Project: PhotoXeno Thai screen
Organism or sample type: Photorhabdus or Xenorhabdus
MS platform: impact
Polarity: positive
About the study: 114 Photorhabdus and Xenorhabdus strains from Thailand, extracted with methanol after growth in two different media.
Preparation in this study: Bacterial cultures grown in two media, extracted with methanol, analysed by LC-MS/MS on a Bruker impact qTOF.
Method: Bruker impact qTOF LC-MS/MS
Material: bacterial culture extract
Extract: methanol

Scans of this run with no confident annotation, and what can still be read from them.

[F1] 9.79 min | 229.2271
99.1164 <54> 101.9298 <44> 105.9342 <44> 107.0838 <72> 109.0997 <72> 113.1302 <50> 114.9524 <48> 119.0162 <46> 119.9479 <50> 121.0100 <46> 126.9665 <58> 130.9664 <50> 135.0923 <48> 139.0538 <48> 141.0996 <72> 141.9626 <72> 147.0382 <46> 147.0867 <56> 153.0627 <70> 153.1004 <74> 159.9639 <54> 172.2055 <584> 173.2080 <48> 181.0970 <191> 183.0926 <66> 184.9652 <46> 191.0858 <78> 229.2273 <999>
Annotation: Likely formula C13H28N2O ([M+H]+, ion C13H29N2O+). A better scan would help confirm this. (p = 0.89).
Chance of each structure for C13H28N2O [M+H]+: 0.39 2-amino-N-undecylacetamide, CCCCCCCCCCCNC(=O)CN | 0.61 not listed
Fragment ions: 99.1164 C7H15+ (loss of C6H14N2O) | 107.0838 C8H11+ (loss of C5H18N2O) | 109.0997 C8H13+ (loss of C5H16N2O) | 113.1302 C8H17+ (loss of C5H12N2O) | 172.2055 C11H26N+ (loss of C2H3NO) | 229.2273 precursor

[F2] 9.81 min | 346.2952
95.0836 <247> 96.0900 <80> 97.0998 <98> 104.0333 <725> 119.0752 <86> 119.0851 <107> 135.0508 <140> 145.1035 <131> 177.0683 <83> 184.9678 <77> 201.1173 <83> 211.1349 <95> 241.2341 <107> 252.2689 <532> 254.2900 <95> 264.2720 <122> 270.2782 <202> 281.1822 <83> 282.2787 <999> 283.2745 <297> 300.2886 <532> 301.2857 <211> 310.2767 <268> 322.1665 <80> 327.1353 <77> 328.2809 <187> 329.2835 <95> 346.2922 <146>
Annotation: Best ion formula, uncertain: C19H40NO4+. A better scan would help confirm this. (p = 0.74).
Fragment ions: 95.0836 C7H11+ | 97.0998 C7H13+ | 104.0333 C3H6NO3+ | 119.0851 C9H11+ | 252.2689 C17H34N+ (loss of C2H6O4) | 270.2782 C17H36NO+ (loss of C2H4O3) | 282.2787 C18H36NO+ (loss of CH2O2 + H2O) | 300.2886 C18H38NO2+ (loss of CH2O2) | 328.2809 C19H38NO3+ (loss of H2O) | 346.2922 precursor

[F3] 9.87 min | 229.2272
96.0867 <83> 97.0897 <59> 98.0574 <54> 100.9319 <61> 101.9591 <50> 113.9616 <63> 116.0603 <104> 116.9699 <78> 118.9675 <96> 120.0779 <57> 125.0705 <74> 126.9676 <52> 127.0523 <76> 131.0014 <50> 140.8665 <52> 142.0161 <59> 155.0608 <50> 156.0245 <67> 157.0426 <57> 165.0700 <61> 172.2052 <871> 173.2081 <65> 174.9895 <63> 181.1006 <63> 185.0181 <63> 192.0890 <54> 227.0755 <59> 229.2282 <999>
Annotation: Likely formula C13H28N2O ([M+H]+, ion C13H29N2O+). A better scan would help confirm this. (p = 0.89).
Chance of each structure for C13H28N2O [M+H]+: 0.39 2-amino-N-undecylacetamide, CCCCCCCCCCCNC(=O)CN | 0.61 not listed
Fragment ions: 172.2052 C11H26N+ (loss of C2H3NO) | 229.2282 precursor

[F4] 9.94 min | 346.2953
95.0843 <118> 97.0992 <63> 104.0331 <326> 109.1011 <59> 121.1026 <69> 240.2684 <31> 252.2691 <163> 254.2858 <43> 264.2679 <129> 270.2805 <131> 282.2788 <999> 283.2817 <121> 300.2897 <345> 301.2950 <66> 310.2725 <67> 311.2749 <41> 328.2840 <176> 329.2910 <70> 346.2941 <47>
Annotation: Best ion formula, uncertain: C19H40NO4+. A better scan would help confirm this. (p = 0.82).
Fragment ions: 95.0843 C7H11+ | 97.0992 C7H13+ | 104.0331 C3H6NO3+ | 109.1011 C8H13+ | 252.2691 C17H34N+ (loss of C2H6O4) | 264.2679 C18H34N+ (loss of CH6O4) | 270.2805 C17H36NO+ (loss of C2H4O3) | 282.2788 C18H36NO+ (loss of CH2O2 + H2O) | 300.2897 C18H38NO2+ (loss of CH2O2) | 310.2725 C19H36NO2+ (loss of 2 H2O) | 328.2840 C19H38NO3+ (loss of H2O) | 346.2941 precursor

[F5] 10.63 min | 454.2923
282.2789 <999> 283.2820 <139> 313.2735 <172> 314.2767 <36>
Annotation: Probably LPE 16:0, C21H44NO7P, as [M+H]+. (p = 0.86).
Fragment ions: 282.2789 C18H36NO+ (loss of C3H9O6P) | 313.2735 C19H37O3+ (loss of C2H8NO4P)

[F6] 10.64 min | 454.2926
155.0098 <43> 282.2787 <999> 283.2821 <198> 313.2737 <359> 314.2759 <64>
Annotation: Probably LPE 16:0, C21H44NO7P, as [M+H]+. (p = 0.85).
Fragment ions: 155.0098 C3H8O5P+ | 282.2787 C18H36NO+ (loss of C3H9O6P) | 313.2737 C19H37O3+ (loss of C2H8NO4P)

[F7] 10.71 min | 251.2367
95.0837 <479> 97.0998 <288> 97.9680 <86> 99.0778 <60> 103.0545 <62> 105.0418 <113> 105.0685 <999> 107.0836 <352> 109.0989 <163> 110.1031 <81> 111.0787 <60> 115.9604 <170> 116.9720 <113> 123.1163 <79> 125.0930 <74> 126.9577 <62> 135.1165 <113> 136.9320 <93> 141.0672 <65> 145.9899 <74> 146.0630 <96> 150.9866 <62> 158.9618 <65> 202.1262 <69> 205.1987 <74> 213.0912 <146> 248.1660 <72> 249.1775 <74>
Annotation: Best ion formula, uncertain: C17H31O+. A better scan would help confirm this. (p = 0.80).
Fragment ions: 95.0837 C7H11+ (loss of C10H20O) | 97.0998 C7H13+ (loss of C10H18O) | 105.0685 C8H9+ (loss of C9H22O) | 107.0836 C8H11+ (loss of C9H20O) | 109.0989 C8H13+ (loss of C9H18O) | 111.0787 C7H11O+ (loss of C10H20) | 123.1163 C9H15+ (loss of C8H16O) | 135.1165 C10H15+ (loss of C7H16O)

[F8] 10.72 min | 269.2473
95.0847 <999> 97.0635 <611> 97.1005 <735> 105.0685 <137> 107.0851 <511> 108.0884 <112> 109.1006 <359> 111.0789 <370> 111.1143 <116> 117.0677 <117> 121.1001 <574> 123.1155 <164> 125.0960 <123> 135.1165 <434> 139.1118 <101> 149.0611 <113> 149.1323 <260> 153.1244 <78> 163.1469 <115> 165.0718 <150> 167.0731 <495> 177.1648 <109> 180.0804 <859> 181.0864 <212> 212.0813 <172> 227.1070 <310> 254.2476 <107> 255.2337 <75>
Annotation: Best ion formula, uncertain: C17H33O2+. (p = 0.88).
Fragment ions: 95.0847 C7H11+ (loss of C10H22O2) | 97.0635 C6H9O+ (loss of C11H24O) | 97.1005 C7H13+ (loss of C10H20O2) | 105.0685 C8H9+ (loss of C9H24O2) | 107.0851 C8H11+ (loss of C9H22O2) | 109.1006 C8H13+ (loss of C9H20O2) | 111.0789 C7H11O+ (loss of C10H22O) | 111.1143 C8H15+ (loss of C9H18O2) | 121.1001 C9H13+ (loss of C8H20O2) | 123.1155 C9H15+ (loss of C8H18O2) | 125.0960 C8H13O+ (loss of C9H20O) | 135.1165 C10H15+ (loss of C7H18O2) | 139.1118 C9H15O+ (loss of C8H18O)

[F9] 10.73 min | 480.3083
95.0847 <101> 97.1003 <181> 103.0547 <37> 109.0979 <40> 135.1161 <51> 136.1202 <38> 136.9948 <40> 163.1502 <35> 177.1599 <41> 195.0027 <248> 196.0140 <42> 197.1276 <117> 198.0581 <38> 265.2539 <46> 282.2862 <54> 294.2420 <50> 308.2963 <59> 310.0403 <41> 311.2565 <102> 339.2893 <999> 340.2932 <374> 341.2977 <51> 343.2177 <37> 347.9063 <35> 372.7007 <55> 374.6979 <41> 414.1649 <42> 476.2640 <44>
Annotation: Best ion formula, uncertain: C23H47NO7P+. (p = 0.83).
Fragment ions: 95.0847 C7H11+ | 97.1003 C7H13+ | 135.1161 C10H15+ | 195.0027 C5H8O6P+ | 196.0140 C8H7NO3P+ | 197.1276 C8H22O3P+ | 265.2539 C18H33O+ | 294.2420 C18H32NO2+ (loss of C5H15O5P) | 308.2963 C20H38NO+ (loss of C3H9O6P) | 311.2565 C19H35O3+ (loss of C4H12NO4P) | 339.2893 C21H39O3+ (loss of C2H8NO4P)

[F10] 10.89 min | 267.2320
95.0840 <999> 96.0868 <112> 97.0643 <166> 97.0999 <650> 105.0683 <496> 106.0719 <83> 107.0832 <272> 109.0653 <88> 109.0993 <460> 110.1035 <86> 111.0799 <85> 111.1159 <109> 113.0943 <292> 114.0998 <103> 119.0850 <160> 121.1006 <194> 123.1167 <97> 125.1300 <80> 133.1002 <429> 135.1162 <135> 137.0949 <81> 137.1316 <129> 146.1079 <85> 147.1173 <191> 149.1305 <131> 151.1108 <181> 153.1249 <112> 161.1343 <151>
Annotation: Best ion formula, uncertain: C17H31O2+. A better scan would help confirm this. (p = 0.79).
Fragment ions: 95.0840 C7H11+ (loss of C10H20O2) | 97.0643 C6H9O+ (loss of C11H22O) | 97.0999 C7H13+ (loss of C10H18O2) | 105.0683 C8H9+ (loss of C9H22O2) | 107.0832 C8H11+ (loss of C9H20O2) | 109.0653 C7H9O+ (loss of C10H22O) | 109.0993 C8H13+ (loss of C9H18O2) | 111.0799 C7H11O+ (loss of C10H20O) | 111.1159 C8H15+ (loss of C9H16O2) | 113.0943 C7H13O+ (loss of C10H18O) | 119.0850 C9H11+ (loss of C8H20O2) | 121.1006 C9H13+ (loss of C8H18O2) | 123.1167 C9H15+ (loss of C8H16O2) | 125.1300 C9H17+ (loss of C8H14O2) | 133.1002 C10H13+ (loss of C7H18O2) | 135.1162 C10H15+ (loss of C7H16O2) | 137.0949 C9H13O+ (loss of C8H18O) | 137.1316 C10H17+ (loss of C7H14O2) | 149.1305 C11H17+ (loss of C6H14O2) | 151.1108 C10H15O+ (loss of C7H16O) | 153.1249 C10H17O+ (loss of C7H14O)

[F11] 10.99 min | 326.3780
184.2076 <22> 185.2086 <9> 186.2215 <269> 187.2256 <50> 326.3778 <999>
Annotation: Tentatively Didecyl-dimethylammonium, CCCCCCCCCC[N+](C)(C)CCCCCCCCCC or a related isomer (C22H48N, [M]+). A better scan would help confirm this. (p = 0.54).
Chance of each structure for C22H48N [M]+: 0.54 Didecyl-dimethylammonium, CCCCCCCCCC[N+](C)(C)CCCCCCCCCC | 0.46 not listed
Fragment ions: 186.2215 C12H28N+ (loss of C10H20) | 326.3778 precursor

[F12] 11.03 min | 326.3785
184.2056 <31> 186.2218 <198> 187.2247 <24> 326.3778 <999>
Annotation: Tentatively Didecyl-dimethylammonium, CCCCCCCCCC[N+](C)(C)CCCCCCCCCC or a related isomer (C22H48N, [M]+). A better scan would help confirm this. (p = 0.54).
Chance of each structure for C22H48N [M]+: 0.54 Didecyl-dimethylammonium, CCCCCCCCCC[N+](C)(C)CCCCCCCCCC | 0.46 not listed
Fragment ions: 184.2056 C12H26N+ (loss of C10H22) | 186.2218 C12H28N+ (loss of C10H20) | 326.3778 precursor

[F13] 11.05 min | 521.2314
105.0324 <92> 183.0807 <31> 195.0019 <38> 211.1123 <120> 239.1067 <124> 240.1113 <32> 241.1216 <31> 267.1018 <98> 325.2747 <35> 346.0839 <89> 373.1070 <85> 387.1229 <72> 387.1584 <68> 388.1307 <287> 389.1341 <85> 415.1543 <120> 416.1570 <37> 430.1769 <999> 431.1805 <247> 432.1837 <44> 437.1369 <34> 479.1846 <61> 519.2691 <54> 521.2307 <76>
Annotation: Candidate ion formulas, none certain: C34H33O5+ 0.14. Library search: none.

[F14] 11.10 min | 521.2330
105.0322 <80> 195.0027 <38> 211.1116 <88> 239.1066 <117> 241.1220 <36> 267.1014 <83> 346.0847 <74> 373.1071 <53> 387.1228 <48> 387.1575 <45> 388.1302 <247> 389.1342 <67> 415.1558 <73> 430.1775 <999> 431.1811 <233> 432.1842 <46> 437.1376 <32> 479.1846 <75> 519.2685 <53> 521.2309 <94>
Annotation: Candidate ion formulas, none certain: C25H38NaO10+ 0.12. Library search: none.

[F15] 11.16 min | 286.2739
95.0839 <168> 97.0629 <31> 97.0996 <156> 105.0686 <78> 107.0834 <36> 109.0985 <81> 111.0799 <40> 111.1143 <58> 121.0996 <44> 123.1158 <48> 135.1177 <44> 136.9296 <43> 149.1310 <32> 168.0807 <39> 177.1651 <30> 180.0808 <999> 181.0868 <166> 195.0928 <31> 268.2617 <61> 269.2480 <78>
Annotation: Best ion formula, uncertain: C17H36NO2+. Much of the strong signal is not assigned to this ion.

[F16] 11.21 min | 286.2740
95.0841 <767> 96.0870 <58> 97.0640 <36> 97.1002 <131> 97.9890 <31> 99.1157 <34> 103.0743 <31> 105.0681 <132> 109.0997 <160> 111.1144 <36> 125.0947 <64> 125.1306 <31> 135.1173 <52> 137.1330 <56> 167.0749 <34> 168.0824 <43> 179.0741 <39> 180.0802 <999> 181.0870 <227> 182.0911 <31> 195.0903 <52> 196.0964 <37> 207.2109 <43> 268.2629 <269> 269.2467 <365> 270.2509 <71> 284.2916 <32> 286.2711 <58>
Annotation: Best ion formula, uncertain: C17H36NO2+. (p = 0.65).
Fragment ions: 95.0841 C7H11+ (loss of C10H25NO2) | 97.1002 C7H13+ (loss of C10H23NO2) | 105.0681 C8H9+ (loss of C9H27NO2) | 109.0997 C8H13+ (loss of C9H23NO2) | 125.0947 C8H13O+ (loss of C9H23NO) | 135.1173 C10H15+ (loss of C7H21NO2) | 137.1330 C10H17+ (loss of C7H19NO2) | 207.2109 C15H27+ (loss of C2H9NO2) | 268.2629 C17H34NO+ (loss of H2O) | 269.2467 C17H33O2+ (loss of NH3) | 286.2711 precursor

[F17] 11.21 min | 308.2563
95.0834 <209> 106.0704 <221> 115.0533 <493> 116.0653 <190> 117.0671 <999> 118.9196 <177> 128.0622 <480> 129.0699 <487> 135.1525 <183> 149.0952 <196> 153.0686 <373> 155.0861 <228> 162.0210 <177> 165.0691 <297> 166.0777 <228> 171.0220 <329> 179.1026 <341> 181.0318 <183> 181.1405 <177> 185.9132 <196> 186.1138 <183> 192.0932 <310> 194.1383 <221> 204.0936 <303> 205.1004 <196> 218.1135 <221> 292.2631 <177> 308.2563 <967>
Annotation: Best ion formula, uncertain: C19H34NO2+. Much of the strong signal is not assigned to this ion.

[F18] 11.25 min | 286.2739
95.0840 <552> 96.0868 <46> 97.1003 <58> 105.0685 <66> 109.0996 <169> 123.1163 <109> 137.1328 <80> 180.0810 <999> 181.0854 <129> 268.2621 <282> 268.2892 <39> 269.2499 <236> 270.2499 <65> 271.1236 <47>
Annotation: Best ion formula, uncertain: C17H36NO2+.

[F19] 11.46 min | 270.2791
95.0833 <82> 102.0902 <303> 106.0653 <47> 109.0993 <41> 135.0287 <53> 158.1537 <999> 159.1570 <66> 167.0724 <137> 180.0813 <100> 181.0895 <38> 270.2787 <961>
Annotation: Likely formula C17H35NO ([M+H]+, ion C17H36NO+). A better scan would help confirm this. (p = 0.85).
Chance of each structure for C17H35NO [M+H]+: 0.11 N-octylnonanamide, CCCCCCCCNC(=O)CCCCCCCC | 0.08 N-(2-ethylhexyl)-3,5,5-trimethylhexanamide, CCCCC(CC)CNC(=O)CC(C)CC(C)(C)C | 0.05 7-methyl-N-octyloctanamide, CCCCCCCCNC(=O)CCCCCC(C)C | 0.76 not listed
Fragment ions: 95.0833 C7H11+ (loss of C10H25NO) | 102.0902 C5H12NO+ (loss of C12H24) | 109.0993 C8H13+ (loss of C9H23NO) | 158.1537 C9H20NO+ (loss of C8H16) | 270.2787 precursor
